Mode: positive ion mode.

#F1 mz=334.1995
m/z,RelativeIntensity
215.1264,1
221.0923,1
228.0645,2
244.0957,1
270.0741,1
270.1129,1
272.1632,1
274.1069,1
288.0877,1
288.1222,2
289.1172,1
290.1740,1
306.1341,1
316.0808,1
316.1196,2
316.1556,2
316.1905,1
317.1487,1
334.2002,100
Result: Reads as metal adduct ion. Elutes at 3.7 min.

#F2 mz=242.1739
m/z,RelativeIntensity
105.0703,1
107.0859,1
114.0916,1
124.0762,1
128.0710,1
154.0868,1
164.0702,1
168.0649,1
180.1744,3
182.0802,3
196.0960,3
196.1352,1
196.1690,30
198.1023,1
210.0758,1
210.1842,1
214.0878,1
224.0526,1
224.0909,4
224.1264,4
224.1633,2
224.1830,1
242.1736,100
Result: Losses from the precursor: CH2O2 to 196.1690. Fragment formulas: 224.1633 C13H22NO2+, 196.1690 C12H22NO+, 180.1744 C12H22N+. Ion C13H24NO3+, likely [M+H]+ of C13H23NO3; structure open. Elutes at 3.6 min.

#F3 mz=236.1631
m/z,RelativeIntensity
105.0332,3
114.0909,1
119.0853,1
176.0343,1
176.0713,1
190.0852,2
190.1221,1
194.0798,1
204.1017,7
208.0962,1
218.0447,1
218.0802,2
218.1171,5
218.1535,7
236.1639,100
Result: Losses from the precursor: H2O to 218.1535, C2H6O to 190.1221. Ion C14H22NO2+, likely [M+H]+ of C14H21NO2; structure open. Elutes at 3.6 min.

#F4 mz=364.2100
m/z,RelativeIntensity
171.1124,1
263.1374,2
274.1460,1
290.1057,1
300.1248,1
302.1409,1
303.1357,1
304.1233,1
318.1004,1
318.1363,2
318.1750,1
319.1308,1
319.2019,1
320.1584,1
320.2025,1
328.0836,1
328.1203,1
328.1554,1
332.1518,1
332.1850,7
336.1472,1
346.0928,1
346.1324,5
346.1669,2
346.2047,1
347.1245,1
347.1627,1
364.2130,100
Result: Losses from the precursor: CH4O to 332.1850. By mass alone: 171.1124 C8H15N2O2+. No formula scored well. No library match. Elutes at 3.5 min.

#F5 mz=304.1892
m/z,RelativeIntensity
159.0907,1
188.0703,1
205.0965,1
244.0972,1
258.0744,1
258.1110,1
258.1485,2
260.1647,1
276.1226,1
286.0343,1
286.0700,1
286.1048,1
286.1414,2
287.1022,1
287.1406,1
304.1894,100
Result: Losses from the precursor: C2H6O to 258.1485. Ion formula C18H26NO3+; adduct and structure open. Elutes at 3.4 min.

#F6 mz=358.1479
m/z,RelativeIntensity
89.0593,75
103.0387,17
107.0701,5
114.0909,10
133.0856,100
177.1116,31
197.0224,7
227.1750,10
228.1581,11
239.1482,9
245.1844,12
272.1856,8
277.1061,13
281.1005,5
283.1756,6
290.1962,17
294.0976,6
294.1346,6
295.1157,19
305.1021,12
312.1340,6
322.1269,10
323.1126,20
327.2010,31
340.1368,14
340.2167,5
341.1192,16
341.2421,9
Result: Losses from the precursor: H2O + NH3 to 323.1126. Fragment formulas: 323.1126 C16H19O7+, 177.1116 C8H17O4+, 133.0856 C6H13O3+, 89.0593 C4H9O2+. Tentative composition C16H24NO8+. Elutes at 3.7 min.

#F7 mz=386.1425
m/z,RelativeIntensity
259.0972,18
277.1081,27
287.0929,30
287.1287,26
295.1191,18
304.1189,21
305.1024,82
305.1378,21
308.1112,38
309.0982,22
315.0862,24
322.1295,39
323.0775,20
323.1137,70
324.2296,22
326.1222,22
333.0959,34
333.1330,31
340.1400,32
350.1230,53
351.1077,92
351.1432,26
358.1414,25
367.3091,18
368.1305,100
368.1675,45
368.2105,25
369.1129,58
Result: Losses from the precursor: 2 H2O to 350.1230, C2H4O2 to 326.1222. Assigned ions: 351.1077 C17H19O8+, 350.1230 C17H20NO7+, 308.1112 C15H18NO6+. Tentative composition C17H24NO9+. Elutes at 3.5 min.

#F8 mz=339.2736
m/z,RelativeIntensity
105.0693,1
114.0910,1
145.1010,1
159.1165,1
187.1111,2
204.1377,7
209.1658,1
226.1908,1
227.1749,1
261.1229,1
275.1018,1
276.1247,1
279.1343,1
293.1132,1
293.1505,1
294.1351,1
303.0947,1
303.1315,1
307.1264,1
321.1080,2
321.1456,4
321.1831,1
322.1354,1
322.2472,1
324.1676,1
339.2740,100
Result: By mass alone: 114.0910 C6H12NO+, 105.0693 C8H9+. No formula scored well. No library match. Elutes at 3.5 min.

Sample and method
Source given for the study: environmental samples
Instrument: LTQ Orbitrap Elite
Preparation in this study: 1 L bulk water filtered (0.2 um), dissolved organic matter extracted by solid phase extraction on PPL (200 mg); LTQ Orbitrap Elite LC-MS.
Extract: solid phase extraction, PPL 200 mg
Material: bulk seawater dissolved organic matter
Dataset: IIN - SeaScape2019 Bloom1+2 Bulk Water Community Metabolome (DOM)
